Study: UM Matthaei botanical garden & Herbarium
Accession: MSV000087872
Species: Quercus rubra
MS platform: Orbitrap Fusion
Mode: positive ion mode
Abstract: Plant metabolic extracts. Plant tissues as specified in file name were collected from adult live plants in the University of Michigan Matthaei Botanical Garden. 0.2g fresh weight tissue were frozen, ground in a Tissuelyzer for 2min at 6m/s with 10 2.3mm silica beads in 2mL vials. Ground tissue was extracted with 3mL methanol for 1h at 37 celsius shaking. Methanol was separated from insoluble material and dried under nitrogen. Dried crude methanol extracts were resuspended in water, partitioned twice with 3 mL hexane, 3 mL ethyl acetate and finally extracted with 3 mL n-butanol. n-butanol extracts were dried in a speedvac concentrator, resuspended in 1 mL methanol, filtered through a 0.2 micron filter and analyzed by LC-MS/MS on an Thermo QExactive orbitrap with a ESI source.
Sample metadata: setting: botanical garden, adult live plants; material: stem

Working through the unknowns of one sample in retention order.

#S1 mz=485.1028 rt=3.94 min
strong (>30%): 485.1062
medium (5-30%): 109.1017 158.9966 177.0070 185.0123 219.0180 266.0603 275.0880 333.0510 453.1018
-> Fragments with one fitting formula: 109.1017 C8H13+.

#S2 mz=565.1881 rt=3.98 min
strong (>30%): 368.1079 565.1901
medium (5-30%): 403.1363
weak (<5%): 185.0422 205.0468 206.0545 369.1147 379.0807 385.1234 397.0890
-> Likely formula C25H34O13 ([M+Na]+, ion C25H34NaO13+). Confidence 0.97.
Peaks:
  m/z 185.0422 C6H10NaO5+
  m/z 205.0468 C9H10NaO4+
  m/z 206.0545 C9H11NaO4+•
  m/z 368.1079 C15H21NaO9+•
  m/z 369.1147 C15H22NaO9+
  m/z 403.1363 C19H24NaO8+
  m/z 565.1901 C25H34NaO13+ precursor
Ranked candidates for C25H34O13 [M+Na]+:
  13% COc1cc(C(O)C(CO)Oc2c(O)cc(CCCO)cc2OC2OC(CO)C(O)C(O)C2O)ccc1O
  87% not listed

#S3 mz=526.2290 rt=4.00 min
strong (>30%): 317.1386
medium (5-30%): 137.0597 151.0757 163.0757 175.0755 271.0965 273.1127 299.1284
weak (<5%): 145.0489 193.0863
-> Tentatively 4,7'-Epoxy-3'-methoxy-4',5,9,9'-lignanetetrol 9'-glucoside, COc1cc(C2Oc3c(O)cc(CCCO)cc3C2COC2OC(CO)C(O)C(O)C2O)ccc1O or a related isomer (C25H32O11, [M+NH4]+). Confidence 0.52.
Peaks:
  m/z 137.0597 C8H9O2+
  m/z 151.0757 C9H11O2+
  m/z 163.0757 C10H11O2+
  m/z 175.0755 C11H11O2+
  m/z 271.0965 C16H15O4+
  m/z 273.1127 C16H17O4+
  m/z 299.1284 C18H19O4+
  m/z 317.1386 C18H21O5+
Ranked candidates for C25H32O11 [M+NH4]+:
  28% 4,7'-Epoxy-3'-methoxy-4',5,9,9'-lignanetetrol 9'-glucoside, COc1cc(C2Oc3c(O)cc(CCCO)cc3C2COC2OC(CO)C(O)C(O)C2O)ccc1O
  4% Massonianoside D, COc1cc(C2Oc3c(O)cc(CCCO)cc3C2CO)ccc1OC1OC(CO)C(O)C(O)C1O
  68% not listed

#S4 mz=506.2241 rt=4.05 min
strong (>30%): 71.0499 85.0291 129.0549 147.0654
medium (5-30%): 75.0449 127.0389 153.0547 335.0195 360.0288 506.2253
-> Tentatively C=CCc1cc(OC)c(O)c(OC2OC(COC3OC(C)C(O)C(O)C3O)C(O)C(O)C2O)c1 or a related isomer (C22H32O12, [M+NH4]+). Class: Organooxygen compounds. Confidence 0.51.
Peaks:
  m/z 71.0499 C4H7O+
  m/z 75.0449 C3H7O2+
  m/z 85.0291 C4H5O2+
  m/z 127.0389 C6H7O3+
  m/z 129.0549 C6H9O3+
  m/z 147.0654 C6H11O4+
  m/z 153.0547 C8H9O3+
  m/z 506.2253 C22H36NO12+ precursor
Ranked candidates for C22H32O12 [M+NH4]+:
  22% C=CCc1cc(OC)c(O)c(OC2OC(COC3OC(C)C(O)C(O)C3O)C(O)C(O)C2O)c1
  3% COc1cc(C=CCO)ccc1OC1OC(COC2OC(C)C(O)C(O)C2O)C(O)C(O)C1O
  75% not listed

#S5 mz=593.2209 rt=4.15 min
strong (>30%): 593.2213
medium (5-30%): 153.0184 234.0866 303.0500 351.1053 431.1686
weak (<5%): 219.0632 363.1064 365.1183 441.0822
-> Tentatively COc1cc(C(O)C(CO)Oc2c(OC)cc(CCCO)cc2OC)ccc1OC1OC(CO)C(O)C(O)C1O or a related isomer (C27H38O13, [M+Na]+). Class: Lignan glycosides. Confidence 0.51.
Peaks:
  m/z 153.0184 C7H5O4+
  m/z 219.0632 C10H12NaO4+
  m/z 234.0866 C11H15NaO4+•
  m/z 303.0500 C15H11O7+
  m/z 351.1053 C15H20NaO8+
  m/z 431.1686 C21H28NaO8+
  m/z 593.2213 C27H38NaO13+ precursor
Ranked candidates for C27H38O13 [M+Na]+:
  21% COc1cc(C(O)C(CO)Oc2c(OC)cc(CCCO)cc2OC)ccc1OC1OC(CO)C(O)C(O)C1O
  5% COc1cc(C(O)C(COC2OC(CO)C(O)C(O)C2O)Oc2c(OC)cc(CCCO)cc2OC)ccc1O (in silico)
  74% not listed

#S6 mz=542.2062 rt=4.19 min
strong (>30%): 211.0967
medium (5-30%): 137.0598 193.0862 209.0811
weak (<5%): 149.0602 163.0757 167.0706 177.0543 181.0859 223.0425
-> Best ion formula, uncertain: C25H36NO10S+. Confidence 0.83.
Peaks:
  m/z 137.0598 C8H9O2+
  m/z 163.0757 C10H11O2+
  m/z 177.0543 C10H9O3+
  m/z 181.0859 C10H13O3+
  m/z 193.0862 C11H13O3+
  m/z 209.0811 C11H13O4+
  m/z 211.0967 C11H15O4+
  m/z 223.0425 C11H11O3S+

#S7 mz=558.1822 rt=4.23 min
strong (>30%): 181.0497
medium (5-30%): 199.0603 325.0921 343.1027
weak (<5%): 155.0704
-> Tentatively COc1cc(C(=O)OCC2OC(OC(=O)c3cc(OC)c(O)c(OC)c3)C(O)C(O)C2O)cc(OC)c1O or a related isomer (C24H28O14, [M+NH4]+). Class: Tannins. Confidence 0.52.
Peaks:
  m/z 181.0497 C9H9O4+
  m/z 199.0603 C9H11O5+
  m/z 325.0921 C15H17O8+
  m/z 343.1027 C15H19O9+
Ranked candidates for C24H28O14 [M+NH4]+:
  30% COc1cc(C(=O)OCC2OC(Oc3c(OC)cc(C(=O)O)cc3OC)C(O)C(O)C2O)cc(OC)c1O
  30% COc1cc(C(=O)OCC2OC(OC(=O)c3cc(OC)c(O)c(OC)c3)C(O)C(O)C2O)cc(OC)c1O
  40% not listed

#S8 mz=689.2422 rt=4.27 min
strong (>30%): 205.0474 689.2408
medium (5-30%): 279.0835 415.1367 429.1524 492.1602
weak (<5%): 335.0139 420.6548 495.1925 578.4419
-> Likely formula C32H42O15 ([M+Na]+, ion C32H42NaO15+). Confidence 0.80.
Peaks:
  m/z 205.0474 C9H10NaO4+
  m/z 279.0835 C12H16NaO6+
  m/z 415.1367 C20H24NaO8+
  m/z 429.1524 C21H26NaO8+
  m/z 689.2408 C32H42NaO15+ precursor
Ranked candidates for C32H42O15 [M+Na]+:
  13% COc1cc(C(O)C(CO)Oc2c(OC)cc(C(O)C(CO)Oc3c(OC)cc(C(O)C(O)CO)cc3OC)cc2OC)ccc1O (in silico)
  87% not listed

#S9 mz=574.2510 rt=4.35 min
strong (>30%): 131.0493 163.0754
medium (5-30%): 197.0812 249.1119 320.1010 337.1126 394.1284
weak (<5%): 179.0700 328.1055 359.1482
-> Likely formula C26H36O13 ([M+NH4]+, ion C26H40NO13+). This ion alone may not settle the call. Confidence 0.90.
Peaks:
  m/z 131.0493 C9H7O+
  m/z 163.0754 C10H11O2+
  m/z 197.0812 C10H13O4+
  m/z 249.1119 C14H17O4+
  m/z 337.1126 C13H21O10+
  m/z 394.1284 C19H22O9+•

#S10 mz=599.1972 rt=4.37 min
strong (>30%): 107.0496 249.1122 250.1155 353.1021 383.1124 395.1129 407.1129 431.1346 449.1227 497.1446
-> [M+H]+ of C27H34O15; probably Phloretin + C-Hex, C-Hex, O=C(CCc1ccc(O)cc1)c1c(O)c(C2OC(CO)C(O)C(O)C2O)c(O)c(C2OC(CO)C(O)C(O)C2O)c1O or a near isomer. Confidence 0.84.
Peaks:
  m/z 107.0496 C7H7O+
  m/z 249.1122 C14H17O4+
  m/z 431.1346 C22H23O9+
  m/z 449.1227 C25H21O8+
  m/z 497.1446 C26H25O10+
Ranked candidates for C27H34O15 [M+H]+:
  41% Phloretin + C-Hex, C-Hex, O=C(CCc1ccc(O)cc1)c1c(O)c(C2OC(CO)C(O)C(O)C2O)c(O)c(C2OC(CO)C(O)C(O)C2O)c1O
  59% not listed

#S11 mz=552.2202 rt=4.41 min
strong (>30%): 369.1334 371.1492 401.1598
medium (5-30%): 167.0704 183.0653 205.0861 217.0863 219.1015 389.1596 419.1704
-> Tentative formulas, best first: C23H39NO12P+ (100% of fragment height).

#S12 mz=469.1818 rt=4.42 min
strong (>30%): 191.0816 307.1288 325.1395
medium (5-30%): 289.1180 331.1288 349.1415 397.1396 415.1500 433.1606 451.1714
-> Best ion formula, uncertain: C21H29N2O10+. Confidence 0.85.
Peaks:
  m/z 191.0816 C10H11N2O2+
  m/z 289.1180 C15H17N2O4+
  m/z 307.1288 C15H19N2O5+
  m/z 325.1395 C15H21N2O6+
  m/z 331.1288 C17H19N2O5+
  m/z 349.1415 C17H21N2O6+
  m/z 397.1396 C21H21N2O6+ loss of H8O4
  m/z 415.1500 C21H23N2O7+ loss of 3 H2O
  m/z 433.1606 C21H25N2O8+ loss of 2 H2O
  m/z 451.1714 C21H27N2O9+ loss of H2O

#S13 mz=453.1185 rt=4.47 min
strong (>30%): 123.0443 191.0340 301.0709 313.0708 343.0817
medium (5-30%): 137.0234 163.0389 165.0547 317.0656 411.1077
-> Tentatively Cinchonain-Ib, O=C1CC(c2ccc(O)c(O)c2)c2c(cc(O)c3c2OC(c2ccc(O)c(O)c2)C(O)C3)O1 (C24H20O9, [M+H]+). Confidence 0.67.
Peaks:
  m/z 123.0443 C7H7O2+
  m/z 137.0234 C7H5O3+
  m/z 163.0389 C9H7O3+
  m/z 165.0547 C9H9O3+
  m/z 191.0340 C10H7O4+
  m/z 301.0709 C16H13O6+
  m/z 313.0708 C17H13O6+
  m/z 317.0656 C16H13O7+
  m/z 343.0817 C18H15O7+
  m/z 411.1077 C22H19O8+ loss of C2H2O
Ranked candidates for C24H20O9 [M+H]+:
  67% Cinchonain-Ib, O=C1CC(c2ccc(O)c(O)c2)c2c(cc(O)c3c2OC(c2ccc(O)c(O)c2)C(O)C3)O1
  5% cinchonain Id, O=C1CC(c2ccc(O)c(O)c2)c2c(O)cc3c(c2O1)CC(O)C(c1ccc(O)c(O)c1)O3
  4% O=C1CC(c2ccc(O)c(O)c2)c2c(cc3c(c2O)CC(O)C(c2ccc(O)c(O)c2)O3)O1
  24% not listed

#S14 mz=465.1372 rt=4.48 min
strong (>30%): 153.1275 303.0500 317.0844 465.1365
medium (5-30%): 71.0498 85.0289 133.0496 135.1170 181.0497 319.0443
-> Likely formula C20H26O11 ([M+Na]+, ion C20H26NaO11+). This scan alone may not settle the call. Confidence 0.72.
Peaks:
  m/z 71.0498 C4H7O+
  m/z 85.0289 C4H5O2+
  m/z 133.0496 C5H9O4+
  m/z 135.1170 C10H15+
  m/z 153.1275 C10H17O+
  m/z 181.0497 C9H9O4+
  m/z 317.0844 C11H18NaO9+
  m/z 319.0443 C13H12NaO8+
  m/z 465.1365 C20H26NaO11+ precursor
Ranked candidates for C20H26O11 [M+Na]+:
  12% O=C(C=Cc1ccccc1)OC1OC(COC2OCC(O)C(O)C2O)C(O)C(O)C1O
  4% 1-O-E-Cinnamoyl-(6-arabinosylglucose), O=C(C=Cc1ccccc1)OC1OC(COC2OC(CO)C(O)C2O)C(O)C(O)C1O
  84% not listed

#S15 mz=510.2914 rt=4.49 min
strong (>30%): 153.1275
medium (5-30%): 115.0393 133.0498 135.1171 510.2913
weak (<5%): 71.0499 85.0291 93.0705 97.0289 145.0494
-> Best ion formula, uncertain: C23H44NO11+. Confidence 0.61.
Peaks:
  m/z 97.0289 C5H5O2+
  m/z 115.0393 C5H7O3+
  m/z 133.0498 C5H9O4+
  m/z 135.1171 C10H15+
  m/z 153.1275 C10H17O+
  m/z 510.2913 C23H44NO11+ precursor

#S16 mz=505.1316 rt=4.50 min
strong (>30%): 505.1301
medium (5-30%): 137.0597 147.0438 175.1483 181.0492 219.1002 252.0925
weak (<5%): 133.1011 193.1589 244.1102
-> Tentative formulas, best first: C22H26NaO12+ (87% of fragment height). The first would be C22H26O12 as [M+Na]+. Under C22H26NaO12+: main product ions: 219.1002 C11H16NaO3+, 193.1589 C13H21O+, 181.0492 C9H9O4+, 175.1483 C13H19+, 147.0438 C9H7O2+, 137.0597 C8H9O2+, 133.1011 C10H13+.

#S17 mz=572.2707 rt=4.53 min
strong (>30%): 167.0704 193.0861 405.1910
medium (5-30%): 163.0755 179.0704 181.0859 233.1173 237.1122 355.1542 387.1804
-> Tentatively Ssioriside, COc1cc(CC(CO)C(COC2OCC(O)C(O)C2O)Cc2cc(OC)c(O)c(OC)c2)cc(OC)c1O or a related isomer (C27H38O12, [M+NH4]+). Confidence 0.69.
Peaks:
  m/z 163.0755 C10H11O2+
  m/z 167.0704 C9H11O3+
  m/z 179.0704 C10H11O3+
  m/z 181.0859 C10H13O3+
  m/z 193.0861 C11H13O3+
  m/z 233.1173 C14H17O3+
  m/z 237.1122 C13H17O4+
  m/z 405.1910 C22H29O7+
Ranked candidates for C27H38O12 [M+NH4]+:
  69% Ssioriside, COc1cc(CC(CO)C(COC2OCC(O)C(O)C2O)Cc2cc(OC)c(O)c(OC)c2)cc(OC)c1O
  31% not listed

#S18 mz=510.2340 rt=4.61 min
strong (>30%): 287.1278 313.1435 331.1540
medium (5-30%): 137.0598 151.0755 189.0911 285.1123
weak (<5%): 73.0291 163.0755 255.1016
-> Tentatively COc1cc(C2Oc3c(OC)cc(CCCO)cc3C2COC2OCC(O)C(O)C2O)ccc1O or a related isomer (C25H32O10, [M+NH4]+). Confidence 0.52.
Peaks:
  m/z 137.0598 C8H9O2+
  m/z 151.0755 C9H11O2+
  m/z 189.0911 C12H13O2+
  m/z 255.1016 C16H15O3+
  m/z 285.1123 C17H17O4+
  m/z 287.1278 C17H19O4+
  m/z 313.1435 C19H21O4+
  m/z 331.1540 C19H23O5+
Ranked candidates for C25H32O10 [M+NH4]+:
  9% COc1cc(C2Oc3c(OC)cc(CCCO)cc3C2COC2OCC(O)C(O)C2O)ccc1O
  3% COc1cc(C2Oc3c(OC)cc(CCCO)cc3C2COC2OC(CO)C(O)C2O)ccc1O
  88% not listed

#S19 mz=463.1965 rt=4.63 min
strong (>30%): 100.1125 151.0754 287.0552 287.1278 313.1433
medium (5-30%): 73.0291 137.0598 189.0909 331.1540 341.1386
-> Best ion formula, uncertain: C24H31O9+. Confidence 0.81.
Peaks:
  m/z 73.0291 C3H5O2+
  m/z 137.0598 C8H9O2+
  m/z 151.0754 C9H11O2+
  m/z 189.0909 C12H13O2+
  m/z 287.0552 C15H11O6+
  m/z 287.1278 C17H19O4+
  m/z 313.1433 C19H21O4+
  m/z 331.1540 C19H23O5+
  m/z 341.1386 C20H21O5+

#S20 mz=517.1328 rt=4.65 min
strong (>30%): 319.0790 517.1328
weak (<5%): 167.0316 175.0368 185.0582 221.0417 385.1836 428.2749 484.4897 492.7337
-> Best ion formula, uncertain: C25H25O12+. This scan alone may not settle the call.

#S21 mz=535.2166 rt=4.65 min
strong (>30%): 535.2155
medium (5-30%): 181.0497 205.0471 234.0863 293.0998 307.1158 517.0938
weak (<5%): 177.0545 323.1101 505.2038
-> Tentatively COc1cc(C(O)C(CO)Oc2c(OC)cc(CCCO)cc2OC)cc(OC)c1OC(CO)CO (C25H36O11, [M+Na]+). Confidence 0.68.
Peaks:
  m/z 177.0545 C10H9O3+
  m/z 181.0497 C9H9O4+
  m/z 205.0471 C9H10NaO4+
  m/z 234.0863 C11H15NaO4+•
  m/z 293.0998 C13H18NaO6+
  m/z 307.1158 C14H20NaO6+
  m/z 323.1101 C14H20NaO7+
  m/z 505.2038 C24H34NaO10+ loss of CH2O
  m/z 535.2155 C25H36NaO11+ precursor
Ranked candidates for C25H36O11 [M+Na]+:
  68% COc1cc(C(O)C(CO)Oc2c(OC)cc(CCCO)cc2OC)cc(OC)c1OC(CO)CO
  32% not listed

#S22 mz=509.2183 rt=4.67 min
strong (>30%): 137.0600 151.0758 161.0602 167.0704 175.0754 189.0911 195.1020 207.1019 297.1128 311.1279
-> Likely formula C29H32O8 ([M+H]+, ion C29H33O8+). Confidence 0.83.
Peaks:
  m/z 137.0600 C8H9O2+
  m/z 151.0758 C9H11O2+
  m/z 161.0602 C10H9O2+
  m/z 167.0704 C9H11O3+
  m/z 175.0754 C11H11O2+
  m/z 189.0911 C12H13O2+
  m/z 195.1020 C11H15O3+
  m/z 207.1019 C12H15O3+
  m/z 297.1128 C18H17O4+
  m/z 311.1279 C19H19O4+

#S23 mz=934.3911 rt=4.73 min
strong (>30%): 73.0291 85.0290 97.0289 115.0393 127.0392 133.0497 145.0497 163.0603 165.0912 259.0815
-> Best ion formula, uncertain: C42H64NO22+. Confidence 0.63.
Peaks:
  m/z 73.0291 C3H5O2+
  m/z 85.0290 C4H5O2+
  m/z 97.0289 C5H5O2+
  m/z 115.0393 C5H7O3+
  m/z 127.0392 C6H7O3+
  m/z 133.0497 C5H9O4+
  m/z 145.0497 C6H9O4+
  m/z 163.0603 C6H11O5+
  m/z 165.0912 C10H13O2+
  m/z 259.0815 C11H15O7+

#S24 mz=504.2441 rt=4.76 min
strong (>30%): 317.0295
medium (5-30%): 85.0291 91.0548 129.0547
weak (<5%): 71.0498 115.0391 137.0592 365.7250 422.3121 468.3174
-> Composition C23H38NO11+; not identified further. This scan alone may not settle the call. Some main peaks are unassigned, so the spectrum may be mixed.

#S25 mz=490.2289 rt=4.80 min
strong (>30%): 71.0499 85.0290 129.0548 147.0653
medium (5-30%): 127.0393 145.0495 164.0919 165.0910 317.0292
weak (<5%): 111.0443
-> Tentatively Eugenol rutinoside, C=CCc1ccc(OC2OC(COC3OC(C)C(O)C(O)C3O)C(O)C(O)C2O)c(OC)c1 or a related isomer (C22H32O11, [M+NH4]+). Confidence 0.52.
Peaks:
  m/z 71.0499 C4H7O+
  m/z 85.0290 C4H5O2+
  m/z 111.0443 C6H7O2+
  m/z 127.0393 C6H7O3+
  m/z 129.0548 C6H9O3+
  m/z 145.0495 C6H9O4+
  m/z 147.0653 C6H11O4+
  m/z 164.0919 C6H14NO4+
  m/z 165.0910 C10H13O2+
Ranked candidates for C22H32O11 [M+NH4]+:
  35% Eugenol rutinoside, C=CCc1ccc(OC2OC(COC3OC(C)C(O)C(O)C3O)C(O)C(O)C2O)c(OC)c1
  65% not listed

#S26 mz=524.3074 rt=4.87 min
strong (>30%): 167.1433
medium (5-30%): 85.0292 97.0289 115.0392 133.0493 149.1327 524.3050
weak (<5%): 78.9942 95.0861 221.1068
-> Likely formula C24H42O11 ([M+NH4]+, ion C24H46NO11+). This scan alone may not settle the call. Confidence 0.81.
Peaks:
  m/z 85.0292 C4H5O2+
  m/z 95.0861 C7H11+
  m/z 97.0289 C5H5O2+
  m/z 115.0392 C5H7O3+
  m/z 133.0493 C5H9O4+
  m/z 149.1327 C11H17+
  m/z 167.1433 C11H19O+
  m/z 524.3050 C24H46NO11+ precursor

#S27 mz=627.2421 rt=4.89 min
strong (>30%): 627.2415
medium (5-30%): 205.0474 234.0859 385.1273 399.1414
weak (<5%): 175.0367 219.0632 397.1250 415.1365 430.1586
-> Tentatively COc1cc(C(O)C(CO)Oc2ccc(C(O)C(CO)Oc3c(OC)cc(CCCO)cc3OC)cc2OC)ccc1O or a related isomer (C31H40O12, [M+Na]+). Confidence 0.52.
Peaks:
  m/z 175.0367 C8H8NaO3+
  m/z 205.0474 C9H10NaO4+
  m/z 219.0632 C10H12NaO4+
  m/z 234.0859 C11H15NaO4+•
  m/z 397.1250 C20H22NaO7+
  m/z 399.1414 C20H24NaO7+
  m/z 415.1365 C20H24NaO8+
  m/z 430.1586 C21H27NaO8+•
  m/z 627.2415 C31H40NaO12+ precursor
Ranked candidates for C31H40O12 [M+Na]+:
  41% COc1cc(C(O)C(CO)Oc2ccc(C(O)C(CO)Oc3c(OC)cc(CCCO)cc3OC)cc2OC)ccc1O
  59% not listed

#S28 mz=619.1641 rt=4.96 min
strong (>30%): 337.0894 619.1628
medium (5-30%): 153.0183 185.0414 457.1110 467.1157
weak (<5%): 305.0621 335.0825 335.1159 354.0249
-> Best ion formula, uncertain: C27H32NaO15+. Confidence 0.88.
Peaks:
  m/z 153.0183 C7H5O4+
  m/z 185.0414 C6H10NaO5+
  m/z 337.0894 C14H18NaO8+
  m/z 457.1110 C21H22NaO10+
  m/z 467.1157 C19H24NaO12+
  m/z 619.1628 C27H32NaO15+ precursor

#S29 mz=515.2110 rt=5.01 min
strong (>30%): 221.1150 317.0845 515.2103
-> Best ion formula, uncertain: C22H36NaO12+. Confidence 0.53.
Peaks:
  m/z 221.1150 C11H18NaO3+
  m/z 317.0845 C11H18NaO9+
  m/z 515.2103 C22H36NaO12+ precursor

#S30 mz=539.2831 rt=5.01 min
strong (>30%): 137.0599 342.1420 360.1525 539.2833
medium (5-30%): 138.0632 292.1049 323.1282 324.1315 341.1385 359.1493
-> Composition C26H44NaO10+; not identified further. This scan alone may not settle the call.
